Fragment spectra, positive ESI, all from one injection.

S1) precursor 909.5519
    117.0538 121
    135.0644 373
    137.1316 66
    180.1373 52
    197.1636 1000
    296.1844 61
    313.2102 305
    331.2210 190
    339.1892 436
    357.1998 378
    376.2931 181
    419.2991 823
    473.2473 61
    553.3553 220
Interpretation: Low-mass fragments fit 137.1316 C10H17+, 135.0644 C5H11O4+, 117.0538 C5H9O3+. No confident formula. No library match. RT 515 s.

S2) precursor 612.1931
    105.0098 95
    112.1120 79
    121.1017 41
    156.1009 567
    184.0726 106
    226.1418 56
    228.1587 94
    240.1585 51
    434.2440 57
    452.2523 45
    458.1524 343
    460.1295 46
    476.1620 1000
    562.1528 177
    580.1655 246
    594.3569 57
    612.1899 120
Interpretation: Neutral losses: CH4O to 580.1655. Low-mass fragments fit 156.1009 C8H14NO2+. No confident formula. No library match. RT 458 s.

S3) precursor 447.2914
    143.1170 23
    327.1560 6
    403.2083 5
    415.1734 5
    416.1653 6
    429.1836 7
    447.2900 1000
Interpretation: The ion is C21H44NaO8+. This ion alone may not settle the call. RT 445 s.

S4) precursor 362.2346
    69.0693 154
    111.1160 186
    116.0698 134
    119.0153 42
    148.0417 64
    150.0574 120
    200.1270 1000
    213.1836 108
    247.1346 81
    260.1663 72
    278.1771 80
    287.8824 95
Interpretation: Ranked ion formulas (unconfirmed): C18H36NO4S+ 0.87. The first would be C18H35NO4S as [M+H]+. Assuming C18H36NO4S+: peaks explained: 278.1771 C13H28NO3S+, 260.1663 C13H26NO2S+, 247.1346 C12H23O3S+, 213.1836 C13H25O2+, 200.1270 C10H18NO3+, 150.0574 C5H12NO2S+, 148.0417 C5H10NO2S+, 119.0153 C4H7O2S+, 116.0698 C5H10NO2+, 111.1160 C8H15+, 69.0693 C5H9+. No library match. RT 542 s.

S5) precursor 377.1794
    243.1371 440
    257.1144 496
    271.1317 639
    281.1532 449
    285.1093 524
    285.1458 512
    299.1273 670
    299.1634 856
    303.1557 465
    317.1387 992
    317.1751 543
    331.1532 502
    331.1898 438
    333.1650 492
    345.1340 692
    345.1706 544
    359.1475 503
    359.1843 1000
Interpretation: The ion is C17H29O9+. This ion alone may not settle the call. RT 396 s.

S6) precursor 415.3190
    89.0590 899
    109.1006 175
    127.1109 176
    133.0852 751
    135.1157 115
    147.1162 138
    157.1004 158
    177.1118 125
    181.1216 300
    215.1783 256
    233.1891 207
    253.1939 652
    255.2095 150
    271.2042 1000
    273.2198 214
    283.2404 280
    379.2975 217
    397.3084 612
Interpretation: C27H43O3+; most likely C27H42O3 as [M+H]+. No structure assigned. Class: Prenol lipids. RT 579 s.
Peaks: 109.1006 C8H13+; 127.1109 C8H15O+; 135.1157 C10H15+; 147.1162 C11H15+; 157.1004 C12H13+; 181.1216 C11H17O2+; 215.1783 C16H23+; 233.1891 C16H25O+; 253.1939 C19H25+; 255.2095 C19H27+; 271.2042 C19H27O+; 273.2198 C19H29O+; 283.2404 C21H31+; 379.2975 C27H39O+; 397.3084 C27H41O2+
Possible structures for C27H42O3 [M+H]+ (probability): Smilagenone, CC1CCC2(OC1)OC1CC3C4CCC5CC(=O)CCC5(C)C4CCC3(C)C1C2C 11%; not listed 89%

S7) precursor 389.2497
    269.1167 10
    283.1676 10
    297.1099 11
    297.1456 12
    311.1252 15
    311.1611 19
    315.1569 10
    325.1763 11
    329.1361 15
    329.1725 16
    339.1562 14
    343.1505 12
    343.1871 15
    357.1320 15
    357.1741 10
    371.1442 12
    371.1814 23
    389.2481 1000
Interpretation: The ion is C18H38NaO7+. This ion alone may not settle the call. RT 405 s.

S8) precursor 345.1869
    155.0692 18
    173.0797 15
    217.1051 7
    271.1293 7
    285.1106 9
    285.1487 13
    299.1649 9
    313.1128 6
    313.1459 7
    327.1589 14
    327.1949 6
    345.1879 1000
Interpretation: The ion is C15H30NaO7+. This ion alone may not settle the call. RT 392 s.

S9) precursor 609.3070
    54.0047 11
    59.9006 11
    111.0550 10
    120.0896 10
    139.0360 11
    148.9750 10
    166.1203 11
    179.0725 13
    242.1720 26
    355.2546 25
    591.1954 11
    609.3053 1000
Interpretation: Ion formula probably C26H50NaO14+. This ion alone may not settle the call. RT 354 s.

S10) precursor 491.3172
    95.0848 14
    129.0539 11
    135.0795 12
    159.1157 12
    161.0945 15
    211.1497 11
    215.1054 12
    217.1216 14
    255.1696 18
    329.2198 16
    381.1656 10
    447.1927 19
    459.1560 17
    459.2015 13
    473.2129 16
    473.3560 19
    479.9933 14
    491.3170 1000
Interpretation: Ion formula probably C23H48NaO9+. This ion alone may not settle the call. RT 452 s.

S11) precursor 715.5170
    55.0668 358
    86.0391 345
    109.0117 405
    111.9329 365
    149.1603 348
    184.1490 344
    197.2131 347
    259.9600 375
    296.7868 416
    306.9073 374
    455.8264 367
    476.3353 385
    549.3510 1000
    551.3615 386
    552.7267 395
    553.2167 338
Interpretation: Ion formula probably C36H75O13+. This scan alone may not settle the call. RT 540 s.

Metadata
Source given for the study: environmental samples
Mass spectrometer: LTQ Orbitrap Elite
Study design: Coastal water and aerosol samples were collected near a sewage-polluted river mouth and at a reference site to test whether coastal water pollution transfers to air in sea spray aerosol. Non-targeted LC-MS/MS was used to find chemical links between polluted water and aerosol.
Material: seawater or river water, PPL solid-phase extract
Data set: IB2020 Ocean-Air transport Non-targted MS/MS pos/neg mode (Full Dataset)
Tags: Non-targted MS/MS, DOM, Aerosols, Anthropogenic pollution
